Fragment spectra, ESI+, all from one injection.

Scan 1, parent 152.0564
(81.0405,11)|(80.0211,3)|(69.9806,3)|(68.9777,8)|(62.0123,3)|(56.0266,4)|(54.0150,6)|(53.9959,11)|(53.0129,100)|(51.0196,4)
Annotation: Ion formula C5H6N5O+; adduct and structure open. A better scan would help confirm this. tR 81 s.
Annotated peaks: 53.9959 C2NO+ (loss of C3H6N4); 53.0129 C2HN2+ (loss of C3H5N3O)

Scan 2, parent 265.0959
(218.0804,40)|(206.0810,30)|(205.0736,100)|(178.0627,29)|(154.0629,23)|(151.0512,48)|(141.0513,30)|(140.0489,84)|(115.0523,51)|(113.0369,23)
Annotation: Best ion formula, uncertain: C16H13N2O2+. A better scan would help confirm this. tR 79 s.

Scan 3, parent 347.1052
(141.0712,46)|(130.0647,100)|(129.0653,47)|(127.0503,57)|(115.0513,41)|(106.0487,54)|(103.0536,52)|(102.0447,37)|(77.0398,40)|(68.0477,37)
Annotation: Small ions: 106.0487 C3H8NO3+. tR 79 s.

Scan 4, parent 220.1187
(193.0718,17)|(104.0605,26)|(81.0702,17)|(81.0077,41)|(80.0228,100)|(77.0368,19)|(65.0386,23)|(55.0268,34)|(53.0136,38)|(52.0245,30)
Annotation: Best ion formula, uncertain: C10H14N5O+. A better scan would help confirm this. tR 81 s.
Annotated peaks: 81.0702 C6H9+ (loss of C4H5N5O); 81.0077 C3HN2O+ (loss of C7H13N3); 80.0228 C3H2N3+ (loss of C7H12N2O); 77.0368 C6H5+ (loss of C4H9N5O); 65.0386 C5H5+ (loss of C5H9N5O); 53.0136 C2HN2+ (loss of C8H13N3O)

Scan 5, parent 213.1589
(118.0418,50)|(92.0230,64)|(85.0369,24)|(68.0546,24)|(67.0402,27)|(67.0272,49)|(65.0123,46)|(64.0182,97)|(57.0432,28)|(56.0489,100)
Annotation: Ion C11H21N2O2+, likely [M+H]+ of C11H20N2O2; structure open. A better scan would help confirm this. tR 81 s.
Annotated peaks: 65.0123 C3HN2+ (loss of C8H20O2); 64.0182 C4H2N+ (loss of C7H19NO2); 57.0432 C2H5N2+ (loss of C9H16O2); 56.0489 C3H6N+ (loss of C8H15NO2)
Ranked candidates for C11H20N2O2 [M+H]+: 3,6-diethoxy-2-propan-2-yl-2,5-dihydropyrazine, CCOC1=NC(C(C)C)C(OCC)=NC1 0.11; something else 0.89

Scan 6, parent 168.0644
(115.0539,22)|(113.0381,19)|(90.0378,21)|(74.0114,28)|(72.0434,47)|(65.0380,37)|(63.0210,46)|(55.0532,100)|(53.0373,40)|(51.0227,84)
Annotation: Ion formula C8H10NO3+; adduct and structure open. A better scan would help confirm this. tR 98 s.
Annotated peaks: 72.0434 C3H6NO+ (loss of C5H4O2); 65.0380 C5H5+ (loss of C3H5NO3); 55.0532 C4H7+ (loss of C4H3NO3); 53.0373 C4H5+ (loss of C4H5NO3); 51.0227 C4H3+ (loss of C4H7NO3)

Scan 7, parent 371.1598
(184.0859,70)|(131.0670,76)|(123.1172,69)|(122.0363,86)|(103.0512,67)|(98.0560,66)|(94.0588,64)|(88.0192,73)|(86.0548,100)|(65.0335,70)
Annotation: Small ions: 123.1172 C9H15+. tR 86 s.

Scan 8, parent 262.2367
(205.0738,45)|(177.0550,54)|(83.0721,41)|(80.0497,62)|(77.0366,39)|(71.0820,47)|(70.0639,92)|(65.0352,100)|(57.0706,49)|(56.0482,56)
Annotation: Ion formula C14H32NO3+; adduct and structure open. A better scan would help confirm this. Much of the strong signal is not assigned to this ion. tR 86 s.

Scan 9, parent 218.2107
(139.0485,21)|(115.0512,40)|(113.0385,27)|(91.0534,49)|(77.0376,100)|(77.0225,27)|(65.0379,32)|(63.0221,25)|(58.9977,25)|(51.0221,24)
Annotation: Best ion formula, uncertain: C12H28NO2+. A better scan would help confirm this. tR 87 s.

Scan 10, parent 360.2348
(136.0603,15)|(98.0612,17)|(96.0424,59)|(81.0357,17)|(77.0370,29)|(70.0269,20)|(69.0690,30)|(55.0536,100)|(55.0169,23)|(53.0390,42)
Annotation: Small ions: 98.0612 C5H8NO+, 70.0269 C3H4NO+, 69.0690 C5H9+, 55.0536 C4H7+, 55.0169 C3H3O+, 53.0390 C4H5+. tR 100 s.

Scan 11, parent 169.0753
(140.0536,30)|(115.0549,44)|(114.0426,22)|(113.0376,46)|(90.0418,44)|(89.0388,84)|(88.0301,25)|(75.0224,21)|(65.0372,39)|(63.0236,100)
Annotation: [M+H]+ of C11H8N2; best candidate, uncertain: Norharman, c1ccc2c(c1)[nH]c1cnccc12. tR 89 s.
Annotated peaks: 115.0549 C9H7+ (loss of C2H2N2); 113.0376 C9H5+ (loss of C2H4N2); 89.0388 C7H5+ (loss of C4H4N2); 65.0372 C5H5+ (loss of C6H4N2); 63.0236 C5H3+ (loss of C6H6N2)
Ranked candidates for C11H8N2 [M+H]+: Norharman, c1ccc2c(c1)[nH]c1cnccc12 0.51; C1=Cc2c[nH]c3cccc(c23)C=N1 0.04; something else 0.45

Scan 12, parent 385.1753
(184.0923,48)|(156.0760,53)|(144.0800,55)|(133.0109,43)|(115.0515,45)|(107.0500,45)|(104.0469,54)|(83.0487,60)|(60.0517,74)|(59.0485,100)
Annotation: Best ion formula, uncertain: C21H25N2O5+. This ion alone may not settle the call. tR 95 s.
Annotated peaks: 144.0800 C10H10N+; 107.0500 C7H7O+; 83.0487 C5H7O+; 59.0485 C3H7O+

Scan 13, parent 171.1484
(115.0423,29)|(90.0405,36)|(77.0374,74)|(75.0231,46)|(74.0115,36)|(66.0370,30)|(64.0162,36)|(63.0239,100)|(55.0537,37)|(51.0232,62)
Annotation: Ion C9H19N2O+, likely [M+H]+ of C9H18N2O; structure open. A better scan would help confirm this. tR 99 s.
Annotated peaks: 77.0374 C6H5+ (loss of C3H14N2O); 63.0239 C5H3+ (loss of C4H16N2O); 55.0537 C4H7+ (loss of C5H12N2O); 51.0232 C4H3+ (loss of C5H16N2O)

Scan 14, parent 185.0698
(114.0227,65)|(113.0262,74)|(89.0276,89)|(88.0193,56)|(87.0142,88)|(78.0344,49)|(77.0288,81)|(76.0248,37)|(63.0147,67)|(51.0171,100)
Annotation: Ion formula C11H9N2O+; adduct and structure open. A better scan would help confirm this. Much of the strong signal is not assigned to this ion. tR 97 s.

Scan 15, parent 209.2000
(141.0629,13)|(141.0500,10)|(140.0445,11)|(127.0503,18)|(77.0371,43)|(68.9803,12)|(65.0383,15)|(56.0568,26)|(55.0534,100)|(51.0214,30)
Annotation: Ion formula C13H25N2+; adduct and structure open. A better scan would help confirm this. tR 95 s.
Annotated peaks: 77.0371 C6H5+ (loss of C7H20N2); 65.0383 C5H5+ (loss of C8H20N2); 55.0534 C4H7+ (loss of C9H18N2); 51.0214 C4H3+ (loss of C9H22N2)
Ranked candidates for C13H24N2 [M+H]+: N,N'-dicyclohexylmethanimidamide, C(=NC1CCCCC1)NC1CCCCC1 0.13; something else 0.87

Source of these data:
Species: Antarctic bacteria
Instrument: Agilent QTOF
Study design: Antarctic bacterial strains were grown in several culture media and exposed to elicitors (sodium nitroprusside, lipopolysaccharide, coculture) to activate silent secondary metabolite production. Ethyl acetate extracts were profiled by LC-QTOF-MS/MS and molecular networking, with uninoculated media as controls.
Medium: M2
Study: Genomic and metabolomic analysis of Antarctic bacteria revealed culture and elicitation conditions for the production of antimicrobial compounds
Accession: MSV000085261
